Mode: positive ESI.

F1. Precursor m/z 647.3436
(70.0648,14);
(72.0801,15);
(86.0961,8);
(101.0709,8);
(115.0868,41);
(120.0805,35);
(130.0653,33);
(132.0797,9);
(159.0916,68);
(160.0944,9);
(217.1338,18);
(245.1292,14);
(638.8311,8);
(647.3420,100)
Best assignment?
Small ions: 159.0916 C10H11N2+, 130.0653 C9H8N+, 120.0805 C8H10N+, 115.0868 C5H11N2O+, 101.0709 C4H9N2O+, 86.0961 C5H12N+, 72.0801 C4H10N+, 70.0648 C4H8N+. Eluted at 707 s.

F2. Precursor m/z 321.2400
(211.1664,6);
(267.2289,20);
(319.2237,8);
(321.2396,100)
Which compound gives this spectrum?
Fragments: 267.2289 C15H32NaO2+, 211.1664 C11H24NaO2+. Tentative composition C18H34NaO3+. Eluted at 715 s.
Possible structures for C18H34O3 [M+Na]+ (probability): methyl 10-oxoheptadecanoate, CCCCCCCC(=O)CCCCCCCCC(=O)OC: 22%; CCCCCCCCCC(=O)CCCCCCC(=O)OC: 10%; other: 68%

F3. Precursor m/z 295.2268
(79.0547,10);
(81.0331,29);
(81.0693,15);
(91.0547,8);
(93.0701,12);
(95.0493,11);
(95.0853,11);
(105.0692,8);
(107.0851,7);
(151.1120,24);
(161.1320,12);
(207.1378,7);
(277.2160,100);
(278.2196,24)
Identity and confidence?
Mass differences fit H2O to 277.2160. Main product ions: 277.2160 C18H29O2+, 151.1120 C10H15O+, 81.0331 C5H5O+. Ion C18H31O3+, likely [M+H]+ of C18H30O3; structure open. Class: Fatty Acyls. Eluted at 746 s.

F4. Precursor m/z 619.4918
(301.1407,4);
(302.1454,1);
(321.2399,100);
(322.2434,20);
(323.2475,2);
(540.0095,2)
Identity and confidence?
Tentative composition C36H68NaO6+. Eluted at 808 s.

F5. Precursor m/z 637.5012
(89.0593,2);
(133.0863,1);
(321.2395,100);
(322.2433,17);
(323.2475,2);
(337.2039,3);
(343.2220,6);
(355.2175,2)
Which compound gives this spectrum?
Tentative composition C36H70NaO7+. This ion alone may not settle the call. Eluted at 809 s.

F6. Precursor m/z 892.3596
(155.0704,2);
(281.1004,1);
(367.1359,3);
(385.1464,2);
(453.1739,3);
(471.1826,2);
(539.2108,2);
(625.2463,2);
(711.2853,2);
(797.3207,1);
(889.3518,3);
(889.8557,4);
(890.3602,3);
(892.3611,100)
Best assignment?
Small ions: 155.0704 C8H11O3+. Eluted at 872 s.

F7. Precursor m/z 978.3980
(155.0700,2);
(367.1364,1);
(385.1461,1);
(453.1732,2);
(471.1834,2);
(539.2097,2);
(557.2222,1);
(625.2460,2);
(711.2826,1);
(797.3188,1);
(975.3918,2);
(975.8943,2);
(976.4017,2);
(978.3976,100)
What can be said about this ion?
Small ions: 155.0700 C8H11O3+. Eluted at 899 s.

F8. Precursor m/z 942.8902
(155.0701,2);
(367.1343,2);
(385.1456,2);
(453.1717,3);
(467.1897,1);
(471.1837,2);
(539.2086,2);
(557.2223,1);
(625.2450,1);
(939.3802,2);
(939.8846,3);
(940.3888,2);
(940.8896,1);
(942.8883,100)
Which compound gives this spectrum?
Small ions: 155.0701 C8H11O3+. Eluted at 902 s.

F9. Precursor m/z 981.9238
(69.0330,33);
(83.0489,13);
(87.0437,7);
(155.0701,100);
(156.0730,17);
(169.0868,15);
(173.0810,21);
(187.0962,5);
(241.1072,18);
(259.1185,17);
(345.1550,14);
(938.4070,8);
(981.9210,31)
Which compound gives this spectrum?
Small ions: 155.0701 C8H11O3+, 87.0437 C4H7O2+, 83.0489 C5H7O+, 69.0330 C4H5O+. Eluted at 930 s.

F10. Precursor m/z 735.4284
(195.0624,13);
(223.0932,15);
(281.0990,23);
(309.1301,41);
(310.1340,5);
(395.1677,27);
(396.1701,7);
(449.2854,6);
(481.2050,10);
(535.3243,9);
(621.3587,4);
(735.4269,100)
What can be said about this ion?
Fragment formulas: 395.1677 C18H28NaO8+, 309.1301 C14H22NaO6+, 281.0990 C12H18NaO6+, 223.0932 C10H16NaO4+. Tentative composition C38H64NaO12+. Eluted at 1109 s.

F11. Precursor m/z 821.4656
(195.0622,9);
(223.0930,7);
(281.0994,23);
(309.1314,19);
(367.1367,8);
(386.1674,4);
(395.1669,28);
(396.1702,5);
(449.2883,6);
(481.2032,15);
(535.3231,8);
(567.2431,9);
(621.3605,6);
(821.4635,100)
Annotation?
Peaks explained: 395.1669 C18H28NaO8+, 281.0994 C12H18NaO6+. Tentative composition C42H70NaO14+. Eluted at 1118 s.

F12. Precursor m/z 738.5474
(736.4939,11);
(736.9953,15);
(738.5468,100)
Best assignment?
Composition C40H77NNaO9+; not identified further. This ion alone may not settle the call. Eluted at 1125 s.

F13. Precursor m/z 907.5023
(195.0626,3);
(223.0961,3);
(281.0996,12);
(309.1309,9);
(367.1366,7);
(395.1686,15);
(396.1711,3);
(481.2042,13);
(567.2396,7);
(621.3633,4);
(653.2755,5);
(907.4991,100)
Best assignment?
Main product ions: 481.2042 C22H34NaO10+, 395.1686 C20H27O8+, 309.1309 C14H22NaO6+, 281.0996 C12H18NaO6+. Tentative composition C46H76NaO16+. Eluted at 1126 s.

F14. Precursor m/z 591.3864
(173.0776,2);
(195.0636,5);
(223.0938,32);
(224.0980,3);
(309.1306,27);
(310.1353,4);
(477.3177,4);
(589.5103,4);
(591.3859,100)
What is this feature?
Main product ions: 477.3177 C26H46NaO6+, 309.1306 C14H22NaO6+, 223.0938 C10H16NaO4+. Ion C32H56NaO8+, likely [M+Na]+ of C32H56O8; structure open. Eluted at 1140 s.

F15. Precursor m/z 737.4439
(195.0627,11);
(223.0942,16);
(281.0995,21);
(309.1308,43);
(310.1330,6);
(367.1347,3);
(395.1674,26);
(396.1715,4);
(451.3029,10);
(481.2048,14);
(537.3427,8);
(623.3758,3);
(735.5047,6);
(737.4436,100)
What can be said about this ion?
Tentative formulas, best first: C38H66NaO12+ (score 0.48, explains 94%). Eluted at 1149 s.

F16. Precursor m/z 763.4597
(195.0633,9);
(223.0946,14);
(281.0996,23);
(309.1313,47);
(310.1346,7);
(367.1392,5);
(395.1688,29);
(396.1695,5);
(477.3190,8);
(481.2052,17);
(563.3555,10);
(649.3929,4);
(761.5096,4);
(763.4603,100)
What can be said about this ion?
Fragment formulas: 395.1688 C20H27O8+, 367.1392 C18H23O8+, 309.1313 C14H22NaO6+, 281.0996 C12H18NaO6+, 223.0946 C10H16NaO4+, 195.0633 C8H12NaO4+. Ion C40H68NaO12+, likely [M+Na]+ of C40H68O12; structure open. Eluted at 1154 s.
Possible structures for C40H68O12 [M+Na]+ (probability): CCCCCCCCC=CCCCCCCCC(=O)OC(C)CC(=O)OC(C)CC(=O)OC(C)CC(=O)OC(C)CC(=O)OC(C)CC(=O)OCC (in silico): 14%; other: 86%

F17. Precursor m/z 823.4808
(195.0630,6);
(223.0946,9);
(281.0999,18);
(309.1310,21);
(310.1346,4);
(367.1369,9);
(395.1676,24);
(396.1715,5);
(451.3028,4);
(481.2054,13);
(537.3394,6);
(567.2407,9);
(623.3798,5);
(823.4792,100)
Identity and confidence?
Peaks explained: 395.1676 C18H28NaO8+, 309.1310 C14H22NaO6+. Ion C42H72NaO14+, likely [M+Na]+ of C42H72O14; structure open. Eluted at 1156 s.

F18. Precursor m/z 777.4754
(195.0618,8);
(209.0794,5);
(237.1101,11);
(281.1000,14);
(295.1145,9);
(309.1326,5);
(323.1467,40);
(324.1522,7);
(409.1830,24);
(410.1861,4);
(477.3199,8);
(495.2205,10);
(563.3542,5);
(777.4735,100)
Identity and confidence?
Main product ions: 409.1830 C19H30NaO8+, 323.1467 C15H24NaO6+, 281.1000 C12H18NaO6+. Tentative composition C41H70NaO12+. Eluted at 1169 s.

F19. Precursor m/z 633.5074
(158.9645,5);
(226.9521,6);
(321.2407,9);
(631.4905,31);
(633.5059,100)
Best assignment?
Tentative composition C37H70NaO6+. Eluted at 1222 s.

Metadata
Mass spectrometer: impact II
Method: positive mode, impact II
Run type: blank
Title: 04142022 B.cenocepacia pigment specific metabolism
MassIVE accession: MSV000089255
